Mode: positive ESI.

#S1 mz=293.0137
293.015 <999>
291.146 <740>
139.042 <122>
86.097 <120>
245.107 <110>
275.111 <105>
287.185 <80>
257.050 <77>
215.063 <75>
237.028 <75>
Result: Best ion formula, uncertain: C9H10N4NaO2S2+. A better scan would help confirm this. Observed at 2.2 min.

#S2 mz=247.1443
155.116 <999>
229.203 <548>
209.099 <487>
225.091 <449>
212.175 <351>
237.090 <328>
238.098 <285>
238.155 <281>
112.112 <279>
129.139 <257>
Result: Best ion formula, uncertain: C14H19N2O2+. A better scan would help confirm this. Some main peaks are unassigned, so the spectrum may be mixed. Observed at 2.4 min.

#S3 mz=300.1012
198.021 <999> C8H8NO3S+
300.102 <953> C12H18N3O4S+ precursor
134.060 <305> C8H8NO+
162.067 <114> C8H8N3O+
256.076 <103> C10H14N3O3S+ (C2H4O lost)
108.043 <72> C6H6NO+
199.021 <58>
215.050 <55> C8H11N2O3S+ (C4H7NO lost)
156.011 <54> C6H6NO2S+
150.054 <42> C8H8NO2+
Result: Ion C12H18N3O4S+, likely [M+H]+ of C12H17N3O4S; structure open. (p = 0.84). Observed at 1.6 min.

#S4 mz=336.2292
336.228 <999> C18H30N3O3+ precursor
206.118 <748> C12H16NO2+
319.198 <131>
120.082 <118> C8H10N+
308.085 <88>
173.130 <81> C8H17N2O2+
306.240 <67>
261.171 <57>
163.150 <55>
303.116 <51>
Result: Ion C18H30N3O3+, likely [M+H]+ of C18H29N3O3; structure open. A better scan would help confirm this. (p = 0.77). Observed at 2.0 min.

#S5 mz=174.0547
146.061 <999> C9H8NO+ (CO lost)
150.015 <223>
128.049 <166> C9H6N+ (CH2O2 lost)
121.068 <104>
147.061 <104>
104.008 <92>
83.050 <74>
142.050 <74>
95.086 <58>
130.015 <58>
Result: Composition C10H8NO2+; not identified further. A better scan would help confirm this. (p = 0.98). Observed at 2.2 min.
Candidates, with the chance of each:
(2-oxo-2,3-dihydro-1H-indol-3-yl)acetic acid, O=C(O)CC1C(O)=Nc2ccccc21 as [M+H-H2O]+ (0.08)
N-Phenylmaleimide, O=C1C=CC(=O)N1c1ccccc1 as [M+H]+ (0.03)
none of these (0.89)

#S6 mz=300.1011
198.022 <999> C8H8NO3S+
300.100 <919> C12H18N3O4S+ precursor
134.060 <576> C8H8NO+
199.023 <158>
108.043 <130> C6H6NO+
236.042 <116>
162.062 <115>
256.072 <97>
85.075 <85> C4H9N2+
135.063 <76>
Result: Ion C12H18N3O4S+, likely [M+H]+ of C12H17N3O4S; structure open. (p = 0.83). Observed at 1.6 min.

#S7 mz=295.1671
136.077 <999> C8H10NO+
157.135 <177> C8H17N2O+
91.053 <137>
137.078 <132>
250.144 <87> C14H20NO3+ (CH3NO lost)
274.124 <67>
275.107 <67>
216.958 <56>
165.122 <51> C6H17N2O3+
219.055 <51>
Result: Tentatively H-Tyr-Leu-OH, CC(C)CC(NC(=O)C(N)Cc1ccc(O)cc1)C(=O)O or a related isomer (C15H22N2O4, [M+H]+). (p = 0.58). Observed at 1.9 min.

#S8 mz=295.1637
136.076 <999> C8H10NO+
150.076 <422> C5H12NO4+
157.135 <320> C8H17N2O+
295.164 <171> C15H23N2O4+ precursor
133.065 <149> C9H9O+
132.103 <146> C6H14NO2+
137.085 <143>
86.097 <120> C5H12N+
189.987 <111>
236.080 <111>
Result: Best ion formula, uncertain: C15H23N2O4+. (p = 0.57). Observed at 1.9 min.

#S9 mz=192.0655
146.060 <999> C9H8NO+ (CH2O2 lost)
174.054 <356> C10H8NO2+ (H2O lost)
192.065 <196> C10H10NO3+ precursor
147.062 <75>
128.050 <69> C9H6N+ (CH2O2 + H2O lost)
Result: Likely (2-oxo-2,3-dihydro-1H-indol-3-yl)acetic acid, O=C(O)CC1C(O)=Nc2ccccc21 (C10H9NO3, [M+H]+). (p = 0.78). Observed at 2.2 min.
Candidates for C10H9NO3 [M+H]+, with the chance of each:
(2-oxo-2,3-dihydro-1H-indol-3-yl)acetic acid, O=C(O)CC1C(O)=Nc2ccccc21 (0.78)
4-hydroxy-1,2-dihydroquinoline-2-carboxylic acid, O=C(O)C1C=C(O)c2ccccc2N1 (0.03)
none of these (0.19)

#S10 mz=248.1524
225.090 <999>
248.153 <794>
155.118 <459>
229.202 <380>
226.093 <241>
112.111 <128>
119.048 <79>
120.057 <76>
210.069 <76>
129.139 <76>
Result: Low-mass fragments fit 129.139 C7H17N2+, 112.111 C7H14N+. Formula: undetermined. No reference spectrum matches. Observed at 2.3 min.

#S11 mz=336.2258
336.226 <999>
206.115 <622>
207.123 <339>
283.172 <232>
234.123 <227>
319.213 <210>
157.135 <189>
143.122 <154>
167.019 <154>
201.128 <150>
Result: Best ion formula, uncertain: C18H30N3O3+. A better scan would help confirm this. Some main peaks are unassigned, so the spectrum may be mixed. Observed at 2.0 min.

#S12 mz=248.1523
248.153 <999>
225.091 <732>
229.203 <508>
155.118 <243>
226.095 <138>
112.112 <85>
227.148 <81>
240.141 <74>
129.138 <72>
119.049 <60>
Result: Low-mass fragments fit 129.138 C7H17N2+, 112.112 C7H14N+. Formula: undetermined. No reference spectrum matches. Observed at 2.3 min.

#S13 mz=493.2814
493.281 <999> C28H37N4O4+ precursor
155.118 <53> C8H15N2O+
265.084 <52>
251.070 <46> C16H11O3+
129.138 <43> C7H17N2+
198.161 <39> C10H20N3O+
464.254 <36> C27H34N3O4+ (CH3N lost)
240.170 <35> C12H22N3O2+
229.203 <31> C11H25N4O+
223.077 <30>
Result: Tentatively O=C1C2c3cc(ccc3OC2c2ccc(O)cc2)C2CC(O)=NCCCN1CCCCNCCCN2 or a related isomer (C28H36N4O4, [M+H]+). A better scan would help confirm this. (p = 0.51). Observed at 2.5 min.
Candidates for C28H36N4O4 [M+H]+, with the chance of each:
O=C1C2c3cc(ccc3OC2c2ccc(O)cc2)C2CC(O)=NCCCN1CCCCNCCCN2 (0.38)
O=C1CC2NCCCNCCCCN(CCCN1)C(=O)C1c3c(cccc32)OC1c1ccc(O)cc1 (0.11)
O=C1CC2NCCCNCCCCN(CCCN1)C(=O)C=Cc1ccc(O)c(c1)Oc1ccc2cc1 (0.05)
none of these (0.46)

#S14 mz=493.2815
493.281 <999> C28H37N4O4+ precursor
251.071 <123> C16H11O3+
464.256 <113> C27H34N3O4+ (CH3N lost)
265.084 <87>
155.117 <86> C8H15N2O+
223.076 <66> C15H11O2+
198.160 <63> C10H20N3O+
229.203 <58> C11H25N4O+
129.138 <55> C7H17N2+
271.051 <54>
Result: Best ion formula, uncertain: C28H37N4O4+. (p = 0.64). Observed at 2.4 min.
Candidates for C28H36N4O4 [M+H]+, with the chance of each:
O=C1C2c3cc(ccc3OC2c2ccc(O)cc2)C2CC(O)=NCCCN1CCCCNCCCN2 (0.43)
none of these (0.57)

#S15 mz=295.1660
136.075 <999> C8H10NO+
295.164 <292> C15H23N2O4+ precursor
137.078 <193>
119.048 <125>
132.101 <121>
133.101 <109> C10H13+
120.078 <88>
136.016 <88>
86.095 <76> C5H12N+
204.138 <76> C13H18NO+ (C2H5NO3 lost)
Result: [M+H]+ of C15H22N2O4; probably H-Tyr-Leu-OH, CC(C)CC(NC(=O)C(N)Cc1ccc(O)cc1)C(=O)O or a near isomer. (p = 0.82). Observed at 1.9 min.
Candidates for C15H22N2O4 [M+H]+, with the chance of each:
H-Tyr-Leu-OH, CC(C)CC(NC(=O)C(N)Cc1ccc(O)cc1)C(=O)O (0.15)
H-Tyr-Ile-OH, CCC(C)C(NC(=O)C(N)Cc1ccc(O)cc1)C(=O)O (0.12)
none of these (0.73)

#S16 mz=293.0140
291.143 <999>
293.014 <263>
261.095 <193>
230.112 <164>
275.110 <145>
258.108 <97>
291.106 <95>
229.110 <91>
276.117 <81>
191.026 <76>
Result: Best ion formula, uncertain: C9H10N4NaO2S2+. A better scan would help confirm this. Some main peaks are unassigned, so the spectrum may be mixed. Observed at 2.2 min.

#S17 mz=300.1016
198.022 <999> C8H8NO3S+
300.101 <999> C12H18N3O4S+ precursor
256.074 <239> C10H14N3O3S+ (C2H4O lost)
134.060 <209> C8H8NO+
199.021 <195>
162.066 <106> C8H8N3O+
135.061 <60>
108.043 <60> C6H6NO+
215.045 <48>
282.027 <47>
Result: Ion C12H18N3O4S+, likely [M+H]+ of C12H17N3O4S; structure open. Likely class: Benzene and substituted derivatives. (p = 0.83). Observed at 1.6 min.

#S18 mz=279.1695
120.080 <999> C8H10N+
279.169 <186> C15H23N2O3+ precursor
121.086 <111>
179.006 <68>
215.033 <57>
168.064 <56>
130.049 <49> C5H8NO3+
133.104 <49>
115.057 <45>
119.086 <45> C9H11+
Result: Tentatively H-Phe-Leu-OH, CC(C)CC(NC(=O)C(N)Cc1ccccc1)C(=O)O or a related isomer (C15H22N2O3, [M+H]+). (p = 0.58). Observed at 2.5 min.

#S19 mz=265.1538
177.055 <999> C10H9O3+ (C4H12N2 lost)
178.057 <332>
145.027 <249> C9H5O2+
128.072 <109>
256.146 <96>
134.034 <83>
159.087 <78>
166.087 <78> C9H12NO2+ (C5H9NO lost)
166.057 <70>
129.101 <67>
Result: [M+H]+ of C14H20N2O3; probably Feruloylputrescine, COc1cc(C=CC(=O)NCCCCN)ccc1O or a near isomer. (p = 0.75). Observed at 1.9 min.
Candidates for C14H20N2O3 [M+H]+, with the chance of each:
Feruloylputrescine, COc1cc(C=CC(=O)NCCCCN)ccc1O (0.43)
COc1ccc(C=CC(=O)NCCCCN)cc1O (0.20)
none of these (0.37)

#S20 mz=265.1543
177.055 <999> C10H9O3+ (C4H12N2 lost)
265.155 <386> C14H21N2O3+ precursor
145.034 <324>
178.056 <228>
207.020 <96>
88.041 <90>
175.147 <90> C13H19+ (CH2N2O3 lost)
158.030 <87>
242.040 <84>
131.048 <76> C9H7O+
Result: [M+H]+ of C14H20N2O3; probably Feruloylputrescine, COc1cc(C=CC(=O)NCCCCN)ccc1O or a near isomer. Likely class: Cinnamic acids and derivatives. (p = 0.75). Observed at 1.9 min.
Candidates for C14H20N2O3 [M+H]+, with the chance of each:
Feruloylputrescine, COc1cc(C=CC(=O)NCCCCN)ccc1O (0.43)
COc1ccc(C=CC(=O)NCCCCN)cc1O (0.21)
none of these (0.36)

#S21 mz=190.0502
162.056 <999> C9H8NO2+ (CO lost)
190.049 <117> C10H8NO3+ precursor
144.048 <102>
148.040 <87> C8H6NO2+ (C2H2O lost)
163.060 <58>
134.059 <39>
172.046 <37>
179.034 <37>
87.045 <33>
128.925 <33>
Result: [M+H]+ of C10H7NO3; best candidate, uncertain: Kynurenic acid, O=C(O)c1cc(=O)c2ccccc2[nH]1. A better scan would help confirm this. (p = 0.51). Observed at 1.6 min.
Candidates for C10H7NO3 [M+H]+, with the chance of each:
Kynurenic acid, O=C(O)c1cc(=O)c2ccccc2[nH]1 (0.51)
8-hydroxy-2-quinolinecarboxylic acid, O=C(O)c1ccc2cccc(O)c2n1 (0.05)
none of these (0.44)

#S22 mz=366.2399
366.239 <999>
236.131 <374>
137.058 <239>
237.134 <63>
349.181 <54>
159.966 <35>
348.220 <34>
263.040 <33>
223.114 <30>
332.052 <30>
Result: Ion C19H32N3O4+, likely [M+H]+ of C19H31N3O4; structure open. A better scan would help confirm this. (p = 0.90). Observed at 1.9 min.
Candidates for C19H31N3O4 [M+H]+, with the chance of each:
COc1cc(CCC(=O)NCCCNCCCCNC(C)=O)ccc1O (in silico) (0.18)
none of these (0.82)

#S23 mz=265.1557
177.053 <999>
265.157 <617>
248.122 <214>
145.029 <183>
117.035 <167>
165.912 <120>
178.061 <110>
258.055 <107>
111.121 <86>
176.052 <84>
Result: Composition C14H21N2O3+; not identified further. Some main peaks are unassigned, so the spectrum may be mixed. Observed at 1.9 min.

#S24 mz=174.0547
146.060 <999> C9H8NO+ (CO lost)
128.051 <257>
132.040 <141>
150.010 <116>
147.062 <104>
149.937 <79>
98.999 <62>
125.001 <62>
154.943 <53>
119.084 <40>
Result: Composition C10H8NO2+; not identified further. A better scan would help confirm this. (p = 0.97). Observed at 2.2 min.
Candidates, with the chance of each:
(2-oxo-2,3-dihydro-1H-indol-3-yl)acetic acid, O=C(O)CC1C(O)=Nc2ccccc21 as [M+H-H2O]+ (0.08)
N-Phenylmaleimide, O=C1C=CC(=O)N1c1ccccc1 as [M+H]+ (0.03)
none of these (0.89)

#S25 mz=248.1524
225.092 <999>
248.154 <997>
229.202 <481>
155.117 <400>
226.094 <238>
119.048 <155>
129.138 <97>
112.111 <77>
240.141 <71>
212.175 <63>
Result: Low-mass fragments fit 129.138 C7H17N2+, 112.111 C7H14N+. Formula: undetermined. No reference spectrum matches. Observed at 2.3 min.

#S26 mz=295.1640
136.076 <999> C8H10NO+
119.051 <182>
157.137 <173>
137.081 <121>
150.079 <114>
162.011 <114>
114.090 <112>
234.119 <89>
145.008 <80>
277.156 <80> C15H21N2O3+ (H2O lost)
Result: Ion C15H23N2O4+, likely [M+H]+ of C15H22N2O4; structure open. (p = 0.84). Observed at 1.9 min.

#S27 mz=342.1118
342.111 <999> C14H20N3O5S+ precursor
198.022 <356> C8H8NO3S+
134.060 <243> C8H8NO+
256.076 <100> C10H14N3O3S+ (C4H6O2 lost)
116.068 <89>
290.146 <85>
108.047 <78> C3H10NOS+
161.090 <74>
207.114 <74> C11H15N2O2+
159.055 <70> C9H7N2O+
Result: Best ion formula, uncertain: C14H20N3O5S+. (p = 0.57). Observed at 1.9 min.
Candidates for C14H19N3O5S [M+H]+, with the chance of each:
CCOC(=O)CC(C)=NNS(=O)(=O)c1ccc(NC(C)=O)cc1 (0.10)
CC(=O)Nc1ccc(S(=O)(=O)NCC2CN(C)C(=O)CO2)cc1 (0.05)
none of these (0.85)

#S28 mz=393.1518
393.151 <999> C16H21N6O6+ precursor
216.087 <875>
300.108 <582> C14H14N5O3+ (C2H7NO3 lost)
240.086 <220>
217.094 <129>
246.101 <112>
301.114 <110>
349.008 <76>
375.145 <75>
241.092 <69>
Result: [M+H]+ of C16H20N6O6; best candidate, uncertain: COC(=O)NC(C(=O)OC)C(O)Cc1c(C)nc2n(C)c3nc[nH]c3c(=O)n12. (p = 0.62). Observed at 2.3 min.
Candidates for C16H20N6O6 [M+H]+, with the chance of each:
COC(=O)NC(C(=O)OC)C(O)Cc1c(C)nc2n(C)c3nc[nH]c3c(=O)n12 (0.62)
COC(=O)NC(CC(O)c1c(C)nc2n(C)c3nc[nH]c3c(=O)n12)C(=O)OC (in silico) (0.03)
none of these (0.35)

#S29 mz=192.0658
146.060 <999> C9H8NO+ (CH2O2 lost)
192.064 <226> C10H10NO3+ precursor
148.071 <104>
174.051 <104>
125.062 <83>
118.068 <72>
133.100 <72>
141.981 <72>
100.075 <57>
177.060 <57>
Result: Ion C10H10NO3+, likely [M+H]+ of C10H9NO3; structure open. (p = 0.89). Observed at 2.1 min.
Candidates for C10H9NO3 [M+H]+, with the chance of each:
(2-oxo-2,3-dihydro-1H-indol-3-yl)acetic acid, O=C(O)CC1C(O)=Nc2ccccc21 (0.13)
2-oxo-1,2,3,4-tetrahydroquinoline-4-carboxylic acid, O=C(O)C1CC(O)=Nc2ccccc21 (0.03)
none of these (0.84)

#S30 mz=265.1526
177.054 <999> C10H9O3+ (C4H12N2 lost)
145.028 <196> C9H5O2+
265.151 <148>
178.057 <113>
145.958 <101>
246.069 <101>
259.097 <98>
248.124 <95>
177.014 <89>
195.971 <80>
Result: Tentatively Feruloylputrescine, COc1cc(C=CC(=O)NCCCCN)ccc1O or a related isomer (C14H20N2O3, [M+H]+). A better scan would help confirm this. (p = 0.68). Observed at 1.8 min.
Candidates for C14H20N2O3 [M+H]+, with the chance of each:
Feruloylputrescine, COc1cc(C=CC(=O)NCCCCN)ccc1O (0.36)
COc1ccc(C=CC(=O)NCCCCN)cc1O (0.13)
none of these (0.51)

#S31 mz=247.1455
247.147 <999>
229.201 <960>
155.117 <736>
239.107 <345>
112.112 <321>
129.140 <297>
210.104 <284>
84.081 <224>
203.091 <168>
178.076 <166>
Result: Low-mass fragments fit 112.112 C7H14N+, 84.081 C5H10N+. Formula: undetermined. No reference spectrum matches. Observed at 2.5 min.

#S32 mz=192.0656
146.060 <999> C9H8NO+ (CH2O2 lost)
174.055 <255> C10H8NO2+ (H2O lost)
192.068 <201> C10H10NO3+ precursor
147.064 <96>
128.049 <92> C9H6N+ (CH2O2 + H2O lost)
132.046 <33>
Result: Likely (2-oxo-2,3-dihydro-1H-indol-3-yl)acetic acid, O=C(O)CC1C(O)=Nc2ccccc21 (C10H9NO3, [M+H]+). (p = 0.78). Observed at 2.1 min.
Candidates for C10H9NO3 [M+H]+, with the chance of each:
(2-oxo-2,3-dihydro-1H-indol-3-yl)acetic acid, O=C(O)CC1C(O)=Nc2ccccc21 (0.78)
4-hydroxy-1,2-dihydroquinoline-2-carboxylic acid, O=C(O)C1C=C(O)c2ccccc2N1 (0.03)
none of these (0.19)

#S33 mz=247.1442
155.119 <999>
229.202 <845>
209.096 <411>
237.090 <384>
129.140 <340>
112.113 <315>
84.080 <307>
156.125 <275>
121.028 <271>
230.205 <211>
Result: Best ion formula, uncertain: C14H19N2O2+. A better scan would help confirm this. Some main peaks are unassigned, so the spectrum may be mixed. Observed at 2.5 min.

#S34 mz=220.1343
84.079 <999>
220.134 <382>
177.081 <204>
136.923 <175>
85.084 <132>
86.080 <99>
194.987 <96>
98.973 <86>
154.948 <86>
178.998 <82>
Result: Best ion formula, uncertain: C13H18NO2+. A better scan would help confirm this. Observed at 1.8 min.

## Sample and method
Organism or sample type: Homo sapiens
Mass spectrometer: impact
Extract: ethanol-water (9:1)
Method: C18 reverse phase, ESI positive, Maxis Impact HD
Clinical group: healthy
Time: day 6
Material: feces
Dataset: Malawi Legume Study
MassIVE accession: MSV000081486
